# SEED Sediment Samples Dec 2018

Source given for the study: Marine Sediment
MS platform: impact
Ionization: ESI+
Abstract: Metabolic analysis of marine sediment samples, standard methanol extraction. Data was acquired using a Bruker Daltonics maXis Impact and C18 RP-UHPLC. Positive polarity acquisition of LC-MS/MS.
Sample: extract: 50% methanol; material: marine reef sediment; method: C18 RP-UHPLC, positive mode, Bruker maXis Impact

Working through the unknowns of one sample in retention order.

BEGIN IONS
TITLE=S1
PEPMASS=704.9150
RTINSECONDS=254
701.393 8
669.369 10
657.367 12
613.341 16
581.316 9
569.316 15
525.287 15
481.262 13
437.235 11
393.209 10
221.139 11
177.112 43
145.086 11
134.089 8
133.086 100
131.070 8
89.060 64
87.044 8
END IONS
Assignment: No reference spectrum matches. Formula: undetermined. Low-mass fragments fit 145.086 C7H13O3+, 133.086 C6H13O3+, 131.070 C6H11O3+, 89.060 C4H9O2+, 87.044 C4H7O2+. Commonly read as 133.086 (polyethylene glycol unit), 89.060 (polyethylene glycol unit), though other structures fit.

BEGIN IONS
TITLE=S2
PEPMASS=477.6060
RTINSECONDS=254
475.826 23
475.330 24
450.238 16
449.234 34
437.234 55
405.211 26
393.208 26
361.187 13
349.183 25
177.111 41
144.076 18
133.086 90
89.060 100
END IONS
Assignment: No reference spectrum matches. Formula: undetermined. Low-mass fragments fit 133.086 C6H13O3+, 89.060 C4H9O2+. Commonly read as 133.086 (polyethylene glycol unit), 89.060 (polyethylene glycol unit), though other structures fit.

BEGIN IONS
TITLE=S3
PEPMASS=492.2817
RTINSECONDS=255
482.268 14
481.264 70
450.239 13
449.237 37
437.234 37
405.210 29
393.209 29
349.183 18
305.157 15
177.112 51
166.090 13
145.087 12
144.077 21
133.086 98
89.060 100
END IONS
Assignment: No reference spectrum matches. Formula: undetermined. Low-mass fragments fit 145.087 C7H13O3+, 133.086 C6H13O3+, 89.060 C4H9O2+. Commonly read as 133.086 (polyethylene glycol unit), 89.060 (polyethylene glycol unit), though other structures fit.

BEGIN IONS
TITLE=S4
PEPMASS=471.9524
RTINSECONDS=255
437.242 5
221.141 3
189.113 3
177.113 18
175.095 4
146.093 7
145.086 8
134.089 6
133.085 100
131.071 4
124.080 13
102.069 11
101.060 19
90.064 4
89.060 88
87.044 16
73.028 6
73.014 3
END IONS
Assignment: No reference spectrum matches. Formula: undetermined. Low-mass fragments fit 146.093 C5H12N3O2+, 145.086 C7H13O3+, 101.060 C5H9O2+, 89.060 C4H9O2+, 87.044 C4H7O2+, 73.028 C3H5O2+. Commonly read as 89.060 (polyethylene glycol unit), though other structures fit.

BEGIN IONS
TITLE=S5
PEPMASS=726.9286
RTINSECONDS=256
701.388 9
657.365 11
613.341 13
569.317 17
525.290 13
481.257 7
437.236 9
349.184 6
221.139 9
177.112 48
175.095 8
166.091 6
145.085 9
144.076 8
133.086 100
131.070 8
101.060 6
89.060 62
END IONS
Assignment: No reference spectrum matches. Formula: undetermined. Low-mass fragments fit 133.086 C6H13O3+, 101.060 C5H9O2+, 89.060 C4H9O2+. Commonly read as 133.086 (polyethylene glycol unit), 89.060 (polyethylene glycol unit), though other structures fit.

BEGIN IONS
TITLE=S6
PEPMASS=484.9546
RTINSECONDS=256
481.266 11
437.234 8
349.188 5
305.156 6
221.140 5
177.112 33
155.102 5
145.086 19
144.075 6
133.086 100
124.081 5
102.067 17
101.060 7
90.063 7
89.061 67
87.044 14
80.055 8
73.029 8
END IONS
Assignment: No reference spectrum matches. Formula: undetermined. Low-mass fragments fit 145.086 C7H13O3+, 133.086 C6H13O3+, 101.060 C5H9O2+, 87.044 C4H7O2+. Commonly read as 133.086 (polyethylene glycol unit), though other structures fit.

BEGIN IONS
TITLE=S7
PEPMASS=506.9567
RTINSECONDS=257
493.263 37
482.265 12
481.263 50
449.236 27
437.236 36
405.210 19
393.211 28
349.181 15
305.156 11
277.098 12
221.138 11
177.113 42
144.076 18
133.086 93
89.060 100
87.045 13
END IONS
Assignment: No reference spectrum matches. Formula: undetermined. Low-mass fragments fit 144.076 C5H10N3O2+, 133.086 C6H13O3+, 89.060 C4H9O2+. Commonly read as 133.086 (polyethylene glycol unit), 89.060 (polyethylene glycol unit), though other structures fit.

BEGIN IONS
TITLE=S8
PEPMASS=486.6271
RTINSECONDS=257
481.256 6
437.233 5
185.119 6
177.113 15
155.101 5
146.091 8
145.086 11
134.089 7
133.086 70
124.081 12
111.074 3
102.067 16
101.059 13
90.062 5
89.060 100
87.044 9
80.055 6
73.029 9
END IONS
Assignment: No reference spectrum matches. Formula: undetermined. Low-mass fragments fit 145.086 C7H13O3+, 102.067 C3H8N3O+, 89.060 C4H9O2+, 87.044 C4H7O2+. Commonly read as 89.060 (polyethylene glycol unit), though other structures fit.

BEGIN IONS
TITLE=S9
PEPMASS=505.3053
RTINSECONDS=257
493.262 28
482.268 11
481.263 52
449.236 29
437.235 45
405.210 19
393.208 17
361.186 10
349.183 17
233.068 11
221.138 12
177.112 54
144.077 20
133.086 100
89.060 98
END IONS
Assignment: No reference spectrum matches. Formula: undetermined. Low-mass fragments fit 144.077 C5H10N3O2+, 133.086 C6H13O3+, 89.060 C4H9O2+. Commonly read as 133.086 (polyethylene glycol unit), 89.060 (polyethylene glycol unit), though other structures fit.

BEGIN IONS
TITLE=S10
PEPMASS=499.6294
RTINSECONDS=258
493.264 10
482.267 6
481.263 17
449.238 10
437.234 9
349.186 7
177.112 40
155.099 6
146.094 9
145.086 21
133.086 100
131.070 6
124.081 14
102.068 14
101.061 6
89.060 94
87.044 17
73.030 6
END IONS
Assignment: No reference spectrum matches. Formula: undetermined. Low-mass fragments fit 145.086 C7H13O3+, 131.070 C6H11O3+, 89.060 C4H9O2+, 87.044 C4H7O2+. Commonly read as 89.060 (polyethylene glycol unit), though other structures fit.

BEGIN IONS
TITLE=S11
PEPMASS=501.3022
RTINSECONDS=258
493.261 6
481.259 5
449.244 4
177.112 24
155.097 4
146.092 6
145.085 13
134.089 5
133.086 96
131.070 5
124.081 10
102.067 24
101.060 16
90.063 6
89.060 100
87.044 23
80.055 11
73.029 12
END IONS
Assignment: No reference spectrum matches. Formula: undetermined. Low-mass fragments fit 146.092 C5H12N3O2+, 133.086 C6H13O3+, 101.060 C5H9O2+, 89.060 C4H9O2+, 87.044 C4H7O2+. Commonly read as 133.086 (polyethylene glycol unit), 89.060 (polyethylene glycol unit), though other structures fit.

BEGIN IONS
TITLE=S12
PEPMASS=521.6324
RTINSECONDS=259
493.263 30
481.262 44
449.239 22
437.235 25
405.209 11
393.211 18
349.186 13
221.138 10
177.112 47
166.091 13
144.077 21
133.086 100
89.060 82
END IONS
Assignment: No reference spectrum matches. Formula: undetermined. Low-mass fragments fit 144.077 C5H10N3O2+, 133.086 C6H13O3+, 89.060 C4H9O2+. Commonly read as 133.086 (polyethylene glycol unit), 89.060 (polyethylene glycol unit), though other structures fit.

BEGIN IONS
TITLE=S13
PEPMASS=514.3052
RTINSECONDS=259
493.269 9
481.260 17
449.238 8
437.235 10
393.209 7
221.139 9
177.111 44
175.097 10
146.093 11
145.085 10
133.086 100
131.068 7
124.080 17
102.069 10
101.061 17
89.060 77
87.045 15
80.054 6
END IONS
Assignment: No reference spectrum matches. Formula: undetermined. Low-mass fragments fit 146.093 C5H12N3O2+, 133.086 C6H13O3+, 89.060 C4H9O2+. Commonly read as 133.086 (polyethylene glycol unit), 89.060 (polyethylene glycol unit), though other structures fit.

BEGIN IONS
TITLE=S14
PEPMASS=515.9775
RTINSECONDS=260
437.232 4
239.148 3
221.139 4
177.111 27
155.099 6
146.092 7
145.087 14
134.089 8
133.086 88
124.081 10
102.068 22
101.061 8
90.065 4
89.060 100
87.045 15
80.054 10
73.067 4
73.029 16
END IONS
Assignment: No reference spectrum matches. Formula: undetermined. Low-mass fragments fit 146.092 C5H12N3O2+, 133.086 C6H13O3+, 89.060 C4H9O2+, 87.045 C4H7O2+. Commonly read as 133.086 (polyethylene glycol unit), 89.060 (polyethylene glycol unit), though other structures fit.

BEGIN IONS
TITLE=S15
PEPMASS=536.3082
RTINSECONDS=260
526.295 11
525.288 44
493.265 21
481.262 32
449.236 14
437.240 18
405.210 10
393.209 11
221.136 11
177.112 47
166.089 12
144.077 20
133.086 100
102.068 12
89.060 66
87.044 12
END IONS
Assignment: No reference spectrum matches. Formula: undetermined. Low-mass fragments fit 144.077 C5H10N3O2+, 133.086 C6H13O3+, 89.060 C4H9O2+, 87.044 C4H7O2+. Commonly read as 133.086 (polyethylene glycol unit), 89.060 (polyethylene glycol unit), though other structures fit.
